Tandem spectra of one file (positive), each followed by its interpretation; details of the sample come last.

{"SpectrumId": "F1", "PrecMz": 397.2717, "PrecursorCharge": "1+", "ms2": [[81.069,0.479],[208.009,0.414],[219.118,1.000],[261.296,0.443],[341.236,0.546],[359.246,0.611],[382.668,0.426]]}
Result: The ion is C21H42KO4+. This ion alone may not settle the call. Some main peaks are unassigned, so the spectrum may be mixed. Retention time: 3.3 min. CE 30.

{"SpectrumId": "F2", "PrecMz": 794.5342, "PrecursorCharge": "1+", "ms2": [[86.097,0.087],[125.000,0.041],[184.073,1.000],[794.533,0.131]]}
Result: Likely the lipid PC 36:6;O (C44H76NO9P, [M+H]+). Retention time: 3.3 min. CE 30.
Fragment ions: 794.533 C44H77NO9P+ (precursor); 184.073 C5H15NO4P+; 125.000 C2H6O4P+; 86.097 C5H12N+

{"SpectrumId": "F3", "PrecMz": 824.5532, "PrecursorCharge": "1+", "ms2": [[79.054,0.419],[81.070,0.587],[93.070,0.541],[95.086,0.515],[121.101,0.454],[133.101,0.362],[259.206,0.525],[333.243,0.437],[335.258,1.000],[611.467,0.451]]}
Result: Fragments with one fitting formula: 133.101 C10H13+, 121.101 C9H13+, 95.086 C7H11+, 93.070 C7H9+, 81.070 C6H9+, 79.054 C6H7+. Retention time: 3.3 min. CE 30.

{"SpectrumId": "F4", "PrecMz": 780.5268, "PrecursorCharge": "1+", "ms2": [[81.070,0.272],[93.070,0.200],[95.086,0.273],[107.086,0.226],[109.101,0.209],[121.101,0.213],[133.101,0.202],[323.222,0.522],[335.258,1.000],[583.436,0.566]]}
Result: Best ion formula, uncertain: C43H74NO11+. Retention time: 3.3 min. CE 30.
Fragment ions: 583.436 C37H59O5+; 335.258 C21H35O3+; 323.222 C19H31O4+; 133.101 C10H13+; 121.101 C9H13+; 109.101 C8H13+; 107.086 C8H11+; 95.086 C7H11+; 93.070 C7H9+; 81.070 C6H9+

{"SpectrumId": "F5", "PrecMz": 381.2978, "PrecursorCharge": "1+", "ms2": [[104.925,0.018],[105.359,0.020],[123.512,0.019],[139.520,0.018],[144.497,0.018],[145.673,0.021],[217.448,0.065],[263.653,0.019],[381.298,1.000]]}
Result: The ion is C21H42NaO4+. This ion alone may not settle the call. Retention time: 3.3 min. CE 30.

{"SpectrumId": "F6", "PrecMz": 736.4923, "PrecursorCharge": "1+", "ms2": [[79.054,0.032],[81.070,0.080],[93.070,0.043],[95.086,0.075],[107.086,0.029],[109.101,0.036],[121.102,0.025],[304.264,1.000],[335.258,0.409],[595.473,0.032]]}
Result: Likely LNAPE 36:6|LNAPE 18:3/N-18:3, CCC=CCC=CCC=CCCCCCCCC(=O)NCCOP(=O)(O)OCC(O)COC(=O)CCCCCCCC=CCC=CCC=CCC or a close isomer (C41H70NO8P, [M+H]+). Likely class: Glycerophospholipids. Retention time: 3.3 min. CE 30.
Fragment ions: 335.258 C21H35O3+; 304.264 C20H34NO+; 95.086 C7H11+; 93.070 C7H9+; 81.070 C6H9+
Ranked candidates for C41H70NO8P [M+H]+: LNAPE 36:6|LNAPE 18:3/N-18:3, CCC=CCC=CCC=CCCCCCCCC(=O)NCCOP(=O)(O)OCC(O)COC(=O)CCCCCCCC=CCC=CCC=CCC (79%); not listed (21%)

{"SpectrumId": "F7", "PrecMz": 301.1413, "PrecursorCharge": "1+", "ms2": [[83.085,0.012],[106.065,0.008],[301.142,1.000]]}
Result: [M+Na]+ of C16H22O4; a weak lead is Dibutyl phthalate, CCCCOC(=O)c1ccccc1C(=O)OCCCC or something close to it. This ion alone may not settle the call. Retention time: 3.3 min. CE 30.
Fragment ions: 301.142 C16H22NaO4+ (precursor); 83.085 C6H11+

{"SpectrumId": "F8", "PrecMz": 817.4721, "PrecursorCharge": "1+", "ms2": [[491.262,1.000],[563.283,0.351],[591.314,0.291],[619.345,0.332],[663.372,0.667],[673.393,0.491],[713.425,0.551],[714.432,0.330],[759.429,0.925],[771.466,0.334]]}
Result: Losses from the precursor: CH2O2 to 771.466. Retention time: 3.3 min. CE 30.

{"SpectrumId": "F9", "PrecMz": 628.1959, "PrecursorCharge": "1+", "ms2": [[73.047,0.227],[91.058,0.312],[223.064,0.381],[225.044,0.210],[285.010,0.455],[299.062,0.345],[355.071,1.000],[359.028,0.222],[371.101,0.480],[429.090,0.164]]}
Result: Likely siloxane background ion. Retention time: 3.4 min. CE 30.

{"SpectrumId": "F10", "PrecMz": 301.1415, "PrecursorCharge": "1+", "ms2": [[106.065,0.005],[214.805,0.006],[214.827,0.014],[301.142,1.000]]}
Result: The ion is C16H22NaO4+. This ion alone may not settle the call. Retention time: 3.4 min. CE 30.

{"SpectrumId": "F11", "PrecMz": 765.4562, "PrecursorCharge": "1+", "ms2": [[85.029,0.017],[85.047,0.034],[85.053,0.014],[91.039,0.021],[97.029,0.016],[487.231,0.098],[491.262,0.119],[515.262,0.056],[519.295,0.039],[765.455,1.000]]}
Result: Fragments with one fitting formula: 97.029 C5H5O2+, 91.039 C3H7O3+, 85.029 C4H5O2+. Retention time: 3.4 min. CE 30.

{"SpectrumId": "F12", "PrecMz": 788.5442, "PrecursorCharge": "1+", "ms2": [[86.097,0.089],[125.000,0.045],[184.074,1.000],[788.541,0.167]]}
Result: Likely the lipid PS 36:2 (C42H78NO10P, [M+H]+). Retention time: 3.4 min. CE 30.
Fragment ions: 788.541 C42H79NO10P+ (precursor); 184.074 C5H15NO4P+; 125.000 C2H6O4P+; 86.097 C5H12N+

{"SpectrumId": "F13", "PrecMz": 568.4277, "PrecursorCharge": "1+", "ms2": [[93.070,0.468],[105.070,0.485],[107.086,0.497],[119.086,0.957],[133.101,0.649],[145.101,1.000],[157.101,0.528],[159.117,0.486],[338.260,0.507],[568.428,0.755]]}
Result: Candidate ion formulas, none certain: C38H54N3O+, score 0.10. Fragments with one fitting formula: 159.117 C12H15+, 157.101 C12H13+, 145.101 C11H13+, 133.101 C10H13+, 119.086 C9H11+, 107.086 C8H11+, 105.070 C8H9+, 93.070 C7H9+. Retention time: 3.4 min. CE 30.

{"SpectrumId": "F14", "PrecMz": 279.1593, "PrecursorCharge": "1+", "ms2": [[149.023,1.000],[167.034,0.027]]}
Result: C16H23O4+; most likely C16H22O4 as [M+H]+. No structure assigned. Likely class: Benzene and substituted derivatives. Retention time: 3.4 min. CE 30.
Fragment ions: 149.023 C8H5O3+
Ranked candidates for C16H22O4 [M+H]+: Dibutyl phthalate, CCCCOC(=O)c1ccccc1C(=O)OCCCC (30%); Octyl hydrogen phthalate, CCCCCCCCOC(=O)c1ccccc1C(=O)O (6%); MEHP, CCCCC(CC)COC(=O)c1ccccc1C(=O)O (4%); Diisobutyl phthalate, CC(C)COC(=O)c1ccccc1C(=O)OCC(C)C (4%); not listed (56%)

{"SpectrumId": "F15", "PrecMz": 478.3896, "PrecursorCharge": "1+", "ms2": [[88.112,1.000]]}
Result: Best ion formula, uncertain: C29H52NO4+. Retention time: 3.4 min. CE 30.
Fragment ions: 88.112 C5H14N+

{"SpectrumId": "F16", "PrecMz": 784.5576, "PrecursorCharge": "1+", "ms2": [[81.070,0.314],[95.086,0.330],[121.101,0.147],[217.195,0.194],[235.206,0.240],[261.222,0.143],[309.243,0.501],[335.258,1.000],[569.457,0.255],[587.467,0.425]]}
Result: Fragments with one fitting formula: 121.101 C9H13+, 95.086 C7H11+, 81.070 C6H9+. Retention time: 3.4 min. CE 30.

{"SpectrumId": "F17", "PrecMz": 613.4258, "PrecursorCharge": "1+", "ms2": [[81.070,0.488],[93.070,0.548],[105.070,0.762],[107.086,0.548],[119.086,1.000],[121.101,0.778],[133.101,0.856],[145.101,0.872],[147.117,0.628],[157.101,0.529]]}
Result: Best ion formula, uncertain: C41H57O4+. Retention time: 3.4 min. CE 30.
Fragment ions: 157.101 C12H13+; 147.117 C11H15+; 145.101 C11H13+; 133.101 C10H13+; 121.101 C9H13+; 119.086 C9H11+; 107.086 C8H11+; 105.070 C8H9+; 93.070 C7H9+; 81.070 C6H9+

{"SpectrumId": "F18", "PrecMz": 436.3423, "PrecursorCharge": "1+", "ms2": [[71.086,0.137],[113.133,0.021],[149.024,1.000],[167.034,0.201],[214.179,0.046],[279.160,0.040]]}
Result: C26H46NO4+; most likely C26H42O4 as [M+NH4]+. No structure assigned. Retention time: 3.5 min. CE 30.
Fragment ions: 167.034 C8H7O4+; 149.024 C8H5O3+; 71.086 C5H11+
Ranked candidates for C26H42O4 [M+NH4]+: Dinonyl phthalate, CCCCCCCCCOC(=O)c1ccccc1C(=O)OCCCCCCCCC (11%); Octyl decyl phthalate, CCCCCCCCCCOC(=O)c1ccccc1C(=O)OCCCCCCCC (5%); 1-O-heptyl 2-O-undecyl benzene-1,2-dicarboxylate, CCCCCCCCCCCOC(=O)c1ccccc1C(=O)OCCCCCCC (4%); bis(2-ethylheptyl) benzene-1,2-dicarboxylate, CCCCCC(CC)COC(=O)c1ccccc1C(=O)OCC(CC)CCCCC (3%); not listed (77%)

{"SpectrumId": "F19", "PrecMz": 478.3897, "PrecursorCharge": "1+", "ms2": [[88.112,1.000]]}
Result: Best ion formula, uncertain: C29H52NO4+. Retention time: 3.5 min. CE 30.
Fragment ions: 88.112 C5H14N+

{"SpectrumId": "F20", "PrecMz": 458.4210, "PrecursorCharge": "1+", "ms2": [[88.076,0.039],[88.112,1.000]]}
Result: The ion is C27H56NO4+. A better scan would help confirm this. Retention time: 3.5 min. CE 30.
Fragment ions: 88.112 C5H14N+

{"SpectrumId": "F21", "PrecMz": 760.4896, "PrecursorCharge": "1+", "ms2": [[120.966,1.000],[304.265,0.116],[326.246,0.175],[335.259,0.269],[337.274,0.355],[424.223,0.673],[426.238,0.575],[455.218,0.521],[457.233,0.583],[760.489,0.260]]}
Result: The ion is C41H72NNaO8P+. Retention time: 3.5 min. CE 30.
Fragment ions: 760.489 C41H72NNaO8P+ (precursor); 457.233 C21H39NaO7P+; 455.218 C21H37NaO7P+; 426.238 C20H38NNaO5P+; 424.223 C20H36NNaO5P+; 337.274 C21H37O3+; 335.259 C21H35O3+; 304.265 C20H34NO+

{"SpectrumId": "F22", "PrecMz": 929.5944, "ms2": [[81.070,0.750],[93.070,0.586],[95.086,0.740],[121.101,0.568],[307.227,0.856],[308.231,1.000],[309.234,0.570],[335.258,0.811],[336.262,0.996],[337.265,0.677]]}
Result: Fragments with one fitting formula: 121.101 C9H13+, 95.086 C7H11+, 93.070 C7H9+, 81.070 C6H9+. Retention time: 3.6 min. CE 30.

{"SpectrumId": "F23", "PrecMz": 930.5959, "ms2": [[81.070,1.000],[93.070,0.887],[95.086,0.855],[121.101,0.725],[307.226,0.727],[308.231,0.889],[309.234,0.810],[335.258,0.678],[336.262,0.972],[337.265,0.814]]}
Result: Fragments with one fitting formula: 121.101 C9H13+, 95.086 C7H11+, 93.070 C7H9+, 81.070 C6H9+. Retention time: 3.6 min. CE 30.

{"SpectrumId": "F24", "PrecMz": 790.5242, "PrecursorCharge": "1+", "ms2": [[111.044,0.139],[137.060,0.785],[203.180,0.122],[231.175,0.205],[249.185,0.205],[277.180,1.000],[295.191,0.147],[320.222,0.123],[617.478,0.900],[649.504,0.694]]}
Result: Best ion formula, uncertain: C41H77NO11P+. Retention time: 3.6 min. CE 30.
Fragment ions: 649.504 C39H69O7+; 617.478 C38H65O6+; 320.222 C19H30NO3+; 295.191 C17H27O4+; 277.180 C17H25O3+; 249.185 C16H25O2+; 231.175 C16H23O+; 203.180 C15H23+; 137.060 C8H9O2+; 111.044 C6H7O2+

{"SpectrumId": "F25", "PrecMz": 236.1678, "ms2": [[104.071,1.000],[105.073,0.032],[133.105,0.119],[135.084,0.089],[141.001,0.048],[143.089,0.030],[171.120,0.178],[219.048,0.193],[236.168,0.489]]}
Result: Candidate ion formulas, none certain: C11H26NO2S+, score 0.69. Under C11H26NO2S+: main product ions: 171.120 C10H19S+, 135.084 C6H15OS+, 133.105 C7H17S+, 104.071 C4H10NO2+. Retention time: 3.6 min. CE 30.

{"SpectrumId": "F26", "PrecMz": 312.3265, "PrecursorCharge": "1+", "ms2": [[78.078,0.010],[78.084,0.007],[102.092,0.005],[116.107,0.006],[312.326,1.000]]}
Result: The ion is C20H42NO+. A better scan would help confirm this. Retention time: 3.6 min. CE 30.

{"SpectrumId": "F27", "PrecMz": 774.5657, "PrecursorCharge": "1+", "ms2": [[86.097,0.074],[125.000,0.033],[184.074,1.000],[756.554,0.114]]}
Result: Likely the lipid PC 34:2;O (C42H80NO9P, [M+H]+). Retention time: 3.6 min. CE 30.
Fragment ions: 756.554 C42H79NO8P+; 184.074 C5H15NO4P+; 86.097 C5H12N+

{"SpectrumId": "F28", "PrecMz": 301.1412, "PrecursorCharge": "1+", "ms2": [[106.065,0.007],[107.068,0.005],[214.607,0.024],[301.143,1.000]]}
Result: The ion is C16H22NaO4+. This ion alone may not settle the call. Retention time: 3.7 min. CE 30.

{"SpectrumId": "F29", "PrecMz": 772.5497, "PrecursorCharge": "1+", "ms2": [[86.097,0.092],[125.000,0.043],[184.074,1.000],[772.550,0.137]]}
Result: Likely the lipid PC 34:3;O (C42H78NO9P, [M+H]+). Retention time: 3.7 min. CE 30.
Fragment ions: 772.550 C42H79NO9P+ (precursor); 184.074 C5H15NO4P+; 125.000 C2H6O4P+; 86.097 C5H12N+

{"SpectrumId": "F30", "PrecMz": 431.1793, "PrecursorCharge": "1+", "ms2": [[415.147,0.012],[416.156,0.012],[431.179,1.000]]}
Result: Best ion formula, uncertain: C26H27N2O2S+. Retention time: 3.7 min. CE 30.
Fragment ions: 431.179 C26H27N2O2S+ (precursor); 416.156 C25H24N2O2S+•; 415.147 C25H23N2O2S+
Ranked candidates for C26H26N2O2S [M+H]+: CC(C)(C)c1ccc2oc(-c3ccc(-c4nc5cc(C(C)(C)C)ccc5o4)s3)nc2c1 (32%); CC1(C)CCN2CCC(C)(C)c3c2c1cc1cc(-c2nc4ccccc4s2)c(=O)oc31 (21%); not listed (47%)

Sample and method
Source: Arabidopsis thaliana
MS platform: Thermo Q Exactive HF hybrid Orbitrap
Method: lipidomics, CSH C18, positive mode
Material: plant tissue
Dataset: Arabidopsis Nit1 knockout metabolomics
